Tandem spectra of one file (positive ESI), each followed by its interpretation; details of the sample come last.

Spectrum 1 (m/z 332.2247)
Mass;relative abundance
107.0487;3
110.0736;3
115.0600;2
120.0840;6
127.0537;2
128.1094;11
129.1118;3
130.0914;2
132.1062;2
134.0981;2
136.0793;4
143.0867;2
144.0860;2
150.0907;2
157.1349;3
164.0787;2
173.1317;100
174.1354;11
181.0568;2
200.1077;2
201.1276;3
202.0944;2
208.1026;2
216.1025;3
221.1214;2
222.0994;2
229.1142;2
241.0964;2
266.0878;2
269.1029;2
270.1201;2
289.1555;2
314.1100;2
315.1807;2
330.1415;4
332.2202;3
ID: Best ion formula, uncertain: C20H30NO3+. This scan alone may not settle the call. (p = 0.77). It comes off at 3.3 min.
Peak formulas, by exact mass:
- 173.1317 = C13H17+
- 332.2202 = C20H30NO3+ precursor

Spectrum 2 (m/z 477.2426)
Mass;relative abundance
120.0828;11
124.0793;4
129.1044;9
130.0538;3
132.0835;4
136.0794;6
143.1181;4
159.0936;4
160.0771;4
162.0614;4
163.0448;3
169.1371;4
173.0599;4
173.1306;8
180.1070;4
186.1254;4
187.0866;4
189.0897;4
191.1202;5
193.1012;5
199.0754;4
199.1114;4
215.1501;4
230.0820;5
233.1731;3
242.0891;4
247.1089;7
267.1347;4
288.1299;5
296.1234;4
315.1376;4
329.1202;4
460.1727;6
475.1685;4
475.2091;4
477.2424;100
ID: Best ion formula, uncertain: C21H37N2O10+. This ion alone may not settle the call. (p = 0.53). It comes off at 3.4 min.
Peak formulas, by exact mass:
- 143.1181 = C7H15N2O+
- 173.0599 = C11H9O2+
- 173.1306 = C13H17+
- 187.0866 = C11H11N2O+
- 189.0897 = C12H13O2+
- 193.1012 = C15H13+
- 199.0754 = C13H11O2+
- 199.1114 = C14H15O+
- 230.0820 = C13H12NO3+
- 233.1731 = C12H25O4+
- 247.1089 = C13H15N2O3+
- 267.1347 = C13H19N2O4+
- 288.1299 = C9H22NO9+
- 315.1376 = C10H23N2O9+
- 477.2424 = C21H37N2O10+ precursor

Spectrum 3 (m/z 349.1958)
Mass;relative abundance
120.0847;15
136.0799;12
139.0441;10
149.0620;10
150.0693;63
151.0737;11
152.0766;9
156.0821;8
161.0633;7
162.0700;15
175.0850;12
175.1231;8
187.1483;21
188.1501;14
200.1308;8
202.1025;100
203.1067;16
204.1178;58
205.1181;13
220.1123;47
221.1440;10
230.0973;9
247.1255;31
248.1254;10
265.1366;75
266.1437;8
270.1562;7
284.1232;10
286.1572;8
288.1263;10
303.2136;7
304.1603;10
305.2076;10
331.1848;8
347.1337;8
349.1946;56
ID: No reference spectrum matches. Formula candidates: C19H29N2O2S+ (score 0.23, explains 96%). It comes off at 3.5 min.

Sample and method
Listed for the study as a whole: Homo sapiens, Rattus norvegicus
Instrument: maXis
Preparation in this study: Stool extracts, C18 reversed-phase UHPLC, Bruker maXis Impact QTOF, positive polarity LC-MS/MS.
Material: stool
Method: C18 RP-UHPLC, positive mode, Bruker maXis Impact
Title: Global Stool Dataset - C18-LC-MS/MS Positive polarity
